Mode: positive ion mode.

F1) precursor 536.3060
{"Mz": [536.306,492.281,435.258,336.190,474.272,237.121,404.215,225.778,134.999,94.994], "height": [999,261,168,37,23,19,15,13,11,10], "ion": ["C24H43N5NaO7+ precursor","C22H39N5NaO6+ (loss of C2H4O)","C20H36N4NaO5+","","","","","","",""]}
Interpretation: Ion formula probably C24H43N5NaO7+. Confidence 0.78. Elutes at 4.9 min.

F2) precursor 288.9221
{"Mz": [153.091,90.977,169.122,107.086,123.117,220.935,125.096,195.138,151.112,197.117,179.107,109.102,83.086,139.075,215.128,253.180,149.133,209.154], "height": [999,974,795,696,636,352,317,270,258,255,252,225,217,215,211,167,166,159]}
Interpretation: Small ions: 83.086 C6H11+. Elutes at 4.9 min.

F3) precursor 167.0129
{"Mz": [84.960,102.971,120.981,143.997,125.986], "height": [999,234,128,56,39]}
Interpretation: Likely inorganic or metal-containing ion. Confidence 0.80. Elutes at 4.9 min.

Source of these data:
Acquired on: Q Exactive
Run details: run type: blank
Dataset: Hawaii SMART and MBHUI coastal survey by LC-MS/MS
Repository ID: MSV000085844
